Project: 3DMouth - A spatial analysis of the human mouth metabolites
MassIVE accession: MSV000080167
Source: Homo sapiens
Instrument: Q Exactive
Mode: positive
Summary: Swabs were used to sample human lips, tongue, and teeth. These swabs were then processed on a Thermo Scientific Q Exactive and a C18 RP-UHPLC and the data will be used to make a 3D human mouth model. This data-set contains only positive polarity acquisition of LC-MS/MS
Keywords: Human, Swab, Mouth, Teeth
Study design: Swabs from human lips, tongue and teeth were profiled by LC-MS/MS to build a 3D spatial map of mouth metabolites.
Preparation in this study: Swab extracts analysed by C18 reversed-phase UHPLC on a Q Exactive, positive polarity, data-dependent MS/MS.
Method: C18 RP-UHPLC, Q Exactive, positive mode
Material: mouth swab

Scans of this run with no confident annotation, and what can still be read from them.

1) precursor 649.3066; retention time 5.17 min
155.070, 100
217.107, 30 C10H17O5+
173.081, 23
111.044, 17 C6H7O2+
649.306, 16 precursor
156.074, 10
83.050, 7 C5H7O+
127.075, 5 C7H11O2+
605.280, 4 C28H45O14+ loss of C2H4O
389.180, 4
218.110, 4
433.207, 3
129.055, 3
199.096, 3
Annotation: Ion formula probably C30H49O15+. Confidence 0.66.
Chance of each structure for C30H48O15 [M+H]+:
  O=C1CCCCC(=O)OCCOCCOC(=O)CCCCC(=O)OCCOCCOC(=O)CCCCC(=O)OCCOCCO1 (in silico) (22%)
  none of these (78%)

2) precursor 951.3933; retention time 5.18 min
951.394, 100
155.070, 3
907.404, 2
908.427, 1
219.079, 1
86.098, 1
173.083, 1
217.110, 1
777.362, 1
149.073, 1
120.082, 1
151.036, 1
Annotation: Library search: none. No confident formula. Neutral losses: CO2 to 907.404. Low-mass fragments fit 86.098 C5H12N+.

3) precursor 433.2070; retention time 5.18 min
155.070, 100
433.207, 29 precursor
173.081, 23
217.107, 16 C10H17O5+
111.044, 15 C6H7O2+
156.074, 9
83.050, 7 C5H7O+
389.180, 7 C18H29O9+ loss of C2H4O
127.075, 4 C7H11O2+
129.055, 3
174.084, 2
113.060, 2
101.060, 2
345.154, 2
Annotation: Tentatively 1,4,7,14,17,20-hexaoxacyclohexacosane-8,13,21,26-tetrone, O=C1CCCCC(=O)OCCOCCOC(=O)CCCCC(=O)OCCOCCO1 (C20H32O10, [M+H]+). Likely class: Carboxylic acids and derivatives. Confidence 0.67.
Chance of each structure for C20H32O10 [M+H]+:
  1,4,7,14,17,20-hexaoxacyclohexacosane-8,13,21,26-tetrone, O=C1CCCCC(=O)OCCOCCOC(=O)CCCCC(=O)OCCOCCO1 (67%)
  none of these (33%)

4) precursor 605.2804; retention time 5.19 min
155.070, 100
217.107, 42 C10H17O5+
173.081, 42
111.044, 20 C6H7O2+
605.280, 13 precursor
156.074, 9
83.050, 8 C5H7O+
129.055, 6 C6H9O3+
218.110, 6
127.075, 5 C7H11O2+
389.180, 5 C18H29O9+
174.084, 4
199.096, 4
101.060, 3
Annotation: Likely formula C28H44O14 ([M+H]+, ion C28H45O14+). Confidence 0.71.

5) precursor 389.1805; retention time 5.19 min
155.070, 100
389.180, 35 precursor
173.081, 31
149.023, 26 C8H5O3+
217.107, 17 C10H17O5+ loss of C8H12O4
111.044, 15 C6H7O2+
156.074, 10
83.050, 8 C5H7O+
113.060, 6 C6H9O2+
127.075, 6 C7H11O2+
129.055, 6 C6H9O3+
345.154, 5 C16H25O8+ loss of C2H4O
261.134, 4
174.084, 3
Annotation: Tentatively 1,4,7,14,17-pentaoxacyclotricosane-8,13,18,23-tetrone, O=C1CCCCC(=O)OCCOC(=O)CCCCC(=O)OCCOCCO1 (C18H28O9, [M+H]+). Confidence 0.65.
Chance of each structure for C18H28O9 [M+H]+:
  1,4,7,14,17-pentaoxacyclotricosane-8,13,18,23-tetrone, O=C1CCCCC(=O)OCCOC(=O)CCCCC(=O)OCCOCCO1 (65%)
  none of these (35%)

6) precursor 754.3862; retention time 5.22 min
155.070, 100
217.107, 38 C10H17O5+
173.081, 30
433.207, 18 C20H33O10+
111.044, 16 C6H7O2+
261.133, 12 C12H21O6+
649.306, 9 C30H49O15+ loss of C4H11NO2
693.332, 8 C32H53O16+ loss of C2H7NO
156.074, 7
83.050, 6 C5H7O+
389.180, 6
129.055, 5 C6H9O3+
127.075, 4
694.334, 4
Annotation: Likely formula C34H56O17 ([M+NH4]+, ion C34H60NO17+). Confidence 0.84.

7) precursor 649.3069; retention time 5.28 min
155.070, 100
173.081, 46
217.107, 36 C10H17O5+
633.311, 28
111.044, 21 C6H7O2+
649.306, 9 precursor
389.180, 8 C18H29O9+
156.073, 7
129.055, 7 C6H9O3+
83.050, 6 C5H7O+
634.314, 5
433.206, 5 C20H33O10+
127.075, 4 C7H11O2+
101.060, 4
Annotation: Ion formula probably C30H49O15+. Confidence 0.66.
Chance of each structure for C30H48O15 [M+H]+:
  O=C1CCCCC(=O)OCCOCCOC(=O)CCCCC(=O)OCCOCCOC(=O)CCCCC(=O)OCCOCCO1 (in silico) (22%)
  none of these (78%)

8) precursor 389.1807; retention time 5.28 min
155.070, 100
389.180, 37 precursor
173.081, 32
149.023, 31 C8H5O3+
217.107, 17 C10H17O5+ loss of C8H12O4
111.044, 17 C6H7O2+
156.074, 10
83.050, 8 C5H7O+
173.096, 5 C12H13O+
345.154, 5 C16H25O8+ loss of C2H4O
127.075, 5 C7H11O2+
129.055, 5 C6H9O3+
261.133, 4 C12H21O6+ loss of C6H8O3
167.034, 3
Annotation: Tentatively 1,4,7,14,17-pentaoxacyclotricosane-8,13,18,23-tetrone, O=C1CCCCC(=O)OCCOC(=O)CCCCC(=O)OCCOCCO1 (C18H28O9, [M+H]+). Confidence 0.65.
Chance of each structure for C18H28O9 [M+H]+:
  1,4,7,14,17-pentaoxacyclotricosane-8,13,18,23-tetrone, O=C1CCCCC(=O)OCCOC(=O)CCCCC(=O)OCCOCCO1 (65%)
  none of these (35%)

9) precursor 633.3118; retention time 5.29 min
155.070, 100
173.081, 68
217.107, 36 C10H17O5+
111.044, 32 C6H7O2+
633.311, 15 precursor
129.055, 11 C6H9O3+
389.180, 11 C18H29O9+
156.074, 10
83.050, 9 C5H7O+
101.060, 7 C5H9O2+
227.128, 6 C12H19O4+
174.084, 6
245.138, 6 C12H21O5+
433.207, 5 C20H33O10+
Annotation: Ion formula probably C30H49O14+. Confidence 0.69.

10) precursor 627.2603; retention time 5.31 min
627.262, 100 precursor
155.070, 13
217.107, 5
173.083, 5
111.044, 4 C6H7O2+
103.076, 3 C5H11O2+
149.071, 3
89.061, 2 C4H9O2+
219.076, 2
208.105, 2
129.055, 1 C6H9O3+
83.051, 1 C5H7O+
261.137, 1 C12H21O6+
156.076, 1
Annotation: Ion formula probably C28H44NaO14+. Another ion of the same compound would help confirm this. Confidence 0.70.

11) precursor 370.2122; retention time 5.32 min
123.081, 100 C8H11O+
192.077, 65 C9H10N3O2+ loss of C12H18O
314.150, 16 C17H20N3O3+ loss of C4H8
297.123, 12 C17H17N2O3+ loss of C4H11N
124.084, 9
268.263, 8
193.080, 7
149.071, 6 C8H9N2O+
315.153, 4
298.126, 3
175.050, 2
95.086, 2
Annotation: Likely formula C21H27N3O3 ([M+H]+, ion C21H28N3O3+). Confidence 0.87.

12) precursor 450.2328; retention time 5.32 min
155.070, 100
433.207, 69 C20H33O10+ loss of NH3
173.081, 24
434.210, 19
217.107, 19 C10H17O5+
111.044, 14 C6H7O2+
156.074, 10
389.180, 9 C18H29O9+ loss of C2H7NO
83.050, 5 C5H7O+
129.055, 4
127.075, 4
261.133, 3
218.110, 3
390.184, 2
Annotation: [M+NH4]+ of C20H32O10, probably 1,4,7,14,17,20-hexaoxacyclohexacosane-8,13,21,26-tetrone, O=C1CCCCC(=O)OCCOCCOC(=O)CCCCC(=O)OCCOCCO1. Likely class: Carboxylic acids and derivatives. Confidence 0.74.
Chance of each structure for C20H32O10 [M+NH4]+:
  1,4,7,14,17,20-hexaoxacyclohexacosane-8,13,21,26-tetrone, O=C1CCCCC(=O)OCCOCCOC(=O)CCCCC(=O)OCCOCCO1 (74%)
  none of these (26%)

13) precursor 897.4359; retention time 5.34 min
155.070, 100
173.081, 33
217.107, 28 C10H17O5+
111.044, 23 C6H7O2+
187.099, 13 C9H15O4+
129.055, 12 C6H9O3+
433.207, 10
261.133, 9 C12H21O6+
156.074, 8
83.050, 7 C5H7O+
89.060, 7 C4H9O2+
403.204, 6 C30H27O+
389.188, 6 C29H25O+
101.061, 5 C5H9O2+
Annotation: Ion formula probably C41H69O21+. Another ion of the same compound would help confirm this. Confidence 0.52.

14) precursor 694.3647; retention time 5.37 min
155.070, 100
173.081, 48
217.107, 35 C10H17O5+
111.044, 23 C6H7O2+
677.337, 18 C32H53O15+ loss of NH3
129.055, 10 C6H9O3+
156.074, 9
649.306, 9 C30H49O15+ loss of C2H7N
261.133, 8 C12H21O6+
389.180, 8 C18H29O9+
633.311, 8 C30H49O14+ loss of C2H7NO
678.342, 7
83.050, 7 C5H7O+
101.060, 5 C5H9O2+
Annotation: Ion formula probably C32H56NO15+. Confidence 0.53.

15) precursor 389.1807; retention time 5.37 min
155.070, 100
389.180, 38 precursor
149.023, 33 C8H5O3+
173.081, 32
217.107, 19 C10H17O5+ loss of C8H12O4
111.044, 16 C6H7O2+
156.074, 10
83.050, 8 C5H7O+
127.075, 6 C7H11O2+
129.055, 6 C6H9O3+
345.154, 5 C16H25O8+ loss of C2H4O
261.133, 5 C12H21O6+ loss of C6H8O3
174.084, 4
101.060, 3
Annotation: Tentatively 1,4,7,14,17-pentaoxacyclotricosane-8,13,18,23-tetrone, O=C1CCCCC(=O)OCCOC(=O)CCCCC(=O)OCCOCCO1 (C18H28O9, [M+H]+). Confidence 0.65.
Chance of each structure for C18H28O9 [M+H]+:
  1,4,7,14,17-pentaoxacyclotricosane-8,13,18,23-tetrone, O=C1CCCCC(=O)OCCOC(=O)CCCCC(=O)OCCOCCO1 (65%)
  none of these (35%)

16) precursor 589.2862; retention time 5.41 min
155.070, 100
173.081, 62
217.107, 32 C10H17O5+
111.044, 29 C6H7O2+
129.055, 14 C6H9O3+
156.074, 13
389.180, 11 C18H29O9+
83.050, 10 C5H7O+
589.285, 10 precursor
101.060, 9 C5H9O2+
208.102, 8
174.084, 8
127.075, 5 C7H11O2+
89.060, 5 C4H9O2+
Annotation: Ion formula probably C28H45O13+. Confidence 0.85.

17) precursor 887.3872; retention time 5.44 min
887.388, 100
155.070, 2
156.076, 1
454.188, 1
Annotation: Ion formula probably C40H64NaO20+. A better scan would help confirm this. Confidence 0.70.

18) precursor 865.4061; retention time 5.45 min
155.070, 100
217.107, 23 C10H17O5+
173.081, 22
111.044, 17 C6H7O2+
156.074, 8
83.050, 7 C5H7O+
433.207, 7
865.405, 7 precursor
389.180, 5
127.075, 5 C7H11O2+
199.096, 3
129.055, 3
218.110, 2
261.133, 2
Annotation: Ion formula probably C40H65O20+. Confidence 0.81.

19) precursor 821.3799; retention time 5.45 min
155.070, 100
217.107, 33 C10H17O5+
173.081, 32
111.044, 19 C6H7O2+
389.180, 10
433.207, 9
156.074, 9
821.380, 8 precursor
83.050, 7 C5H7O+
127.075, 4 C7H11O2+
218.110, 4
174.084, 3
199.096, 3
345.154, 3
Annotation: Ion formula probably C38H61O19+. Confidence 0.58.
Chance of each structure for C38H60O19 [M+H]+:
  O=C1CCCCC(=O)OCCOCCOC(=O)CCCCC(=O)OCCOC(=O)CCCCC(=O)OCCOCCOC(=O)CCCCC(=O)OCCOCCO1 (in silico) (18%)
  none of these (82%)

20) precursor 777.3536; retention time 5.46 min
155.070, 100
173.081, 52
217.107, 26 C10H17O5+
111.044, 18 C6H7O2+
389.180, 16
156.074, 9
83.050, 8 C5H7O+
777.354, 6 precursor
129.055, 5 C6H9O3+
345.154, 5 C16H25O8+
127.075, 5 C7H11O2+
174.084, 5
433.207, 4
390.184, 3
Annotation: Ion formula probably C36H57O18+. Another ion of the same compound would help confirm this. Confidence 0.75.

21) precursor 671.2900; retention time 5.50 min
671.288, 100 precursor
155.070, 21
173.081, 7
217.107, 5
111.044, 5 C6H7O2+
208.102, 4
156.076, 2
83.050, 2 C5H7O+
261.133, 2
89.060, 2 C4H9O2+
100.053, 2
129.055, 2 C6H9O3+
316.152, 2
149.073, 1
Annotation: Likely formula C30H48O15 ([M+Na]+, ion C30H48NaO15+). Likely class: Carboxylic acids and derivatives. Another ion of the same compound would help confirm this. Confidence 0.89.

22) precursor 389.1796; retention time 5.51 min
155.070, 100
389.180, 35 precursor
149.023, 32 C8H5O3+
173.081, 31
217.107, 18 C10H17O5+ loss of C8H12O4
111.044, 16 C6H7O2+
156.074, 10
83.050, 8 C5H7O+
129.055, 6 C6H9O3+
127.075, 5 C7H11O2+
345.154, 5 C16H25O8+ loss of C2H4O
261.133, 4
167.034, 4
101.060, 3
Annotation: Tentatively 1,4,7,14,17-pentaoxacyclotricosane-8,13,18,23-tetrone, O=C1CCCCC(=O)OCCOC(=O)CCCCC(=O)OCCOCCO1 (C18H28O9, [M+H]+). Confidence 0.65.
Chance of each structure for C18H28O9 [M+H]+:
  1,4,7,14,17-pentaoxacyclotricosane-8,13,18,23-tetrone, O=C1CCCCC(=O)OCCOC(=O)CCCCC(=O)OCCOCCO1 (65%)
  none of these (35%)

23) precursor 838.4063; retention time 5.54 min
155.070, 100
173.081, 33
217.107, 30 C10H17O5+
821.379, 19 C38H61O19+ loss of NH3
111.044, 17 C6H7O2+
822.382, 10 C37H60NO19+ loss of CH4
156.074, 9
433.207, 8
389.180, 8
83.050, 6 C5H7O+
127.075, 4 C7H11O2+
218.110, 4
199.096, 3
129.055, 3
Annotation: Likely formula C38H60O19 ([M+NH4]+, ion C38H64NO19+). Confidence 0.89.

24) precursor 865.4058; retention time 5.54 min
155.070, 100
217.107, 26 C10H17O5+
173.081, 22
111.044, 16 C6H7O2+
156.074, 9
433.207, 7
865.406, 7 precursor
83.050, 7 C5H7O+
389.180, 6
127.075, 4 C7H11O2+
218.110, 3
199.096, 3
129.055, 3
261.133, 2
Annotation: Ion formula probably C40H65O20+. Confidence 0.81.

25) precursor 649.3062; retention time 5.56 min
155.070, 100
217.107, 29 C10H17O5+
173.081, 25
111.044, 17 C6H7O2+
649.306, 13 precursor
156.074, 9
83.050, 8 C5H7O+
127.075, 5 C7H11O2+
129.055, 5 C6H9O3+
389.181, 4 C18H29O9+
605.280, 4
433.206, 4
218.110, 3
199.096, 3
Annotation: Ion formula probably C30H49O15+. Confidence 0.66.
Chance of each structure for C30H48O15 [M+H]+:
  O=C1CCCCC(=O)OCCOCCOC(=O)CCCCC(=O)OCCOCCOC(=O)CCCCC(=O)OCCOCCO1 (in silico) (22%)
  none of these (78%)

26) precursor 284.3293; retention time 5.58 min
284.331, 100 precursor
186.222, 23 C12H28N+ loss of C7H14
187.225, 4
228.268, 3 C15H34N+ loss of C4H8
172.206, 3 C11H26N+ loss of C8H16
102.128, 2 C6H16N+ loss of C13H26
90.092, 1
85.065, 1
198.221, 1 C13H28N+ loss of C6H14
113.060, 1
158.190, 1
225.127, 1
155.070, 1
173.210, 1
Annotation: Ion formula probably C19H42N+. Confidence 0.73.

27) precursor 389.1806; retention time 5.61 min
155.070, 100
149.023, 40 C8H5O3+
389.180, 34 precursor
173.081, 32
217.107, 18 C10H17O5+ loss of C8H12O4
111.044, 15 C6H7O2+
156.074, 10
83.050, 8 C5H7O+
129.055, 6 C6H9O3+
127.076, 5 C7H11O2+
345.154, 5 C16H25O8+ loss of C2H4O
167.034, 4 C8H7O4+
261.133, 4
101.060, 4
Annotation: Tentatively 1,4,7,14,17-pentaoxacyclotricosane-8,13,18,23-tetrone, O=C1CCCCC(=O)OCCOC(=O)CCCCC(=O)OCCOCCO1 (C18H28O9, [M+H]+). Confidence 0.65.
Chance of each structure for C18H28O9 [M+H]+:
  1,4,7,14,17-pentaoxacyclotricosane-8,13,18,23-tetrone, O=C1CCCCC(=O)OCCOC(=O)CCCCC(=O)OCCOCCO1 (65%)
  none of these (35%)

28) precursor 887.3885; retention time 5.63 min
887.388, 100 precursor
155.073, 3
217.111, 1
173.083, 1
111.046, 1 C6H7O2+
Annotation: Likely formula C40H64O20 ([M+Na]+, ion C40H64NaO20+). Another ion of the same compound would help confirm this. Confidence 0.85.

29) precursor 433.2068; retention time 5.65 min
155.070, 100
433.207, 31 precursor
173.081, 22
111.044, 17 C6H7O2+
217.107, 16 C10H17O5+
156.074, 10
389.180, 8 C18H29O9+ loss of C2H4O
83.050, 8 C5H7O+
127.075, 5 C7H11O2+
129.055, 3
174.084, 3
199.097, 2
101.060, 2
345.154, 2
Annotation: Tentatively 1,4,7,14,17,20-hexaoxacyclohexacosane-8,13,21,26-tetrone, O=C1CCCCC(=O)OCCOCCOC(=O)CCCCC(=O)OCCOCCO1 (C20H32O10, [M+H]+). Likely class: Carboxylic acids and derivatives. Confidence 0.67.
Chance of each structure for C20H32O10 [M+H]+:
  1,4,7,14,17,20-hexaoxacyclohexacosane-8,13,21,26-tetrone, O=C1CCCCC(=O)OCCOCCOC(=O)CCCCC(=O)OCCOCCO1 (67%)
  none of these (33%)
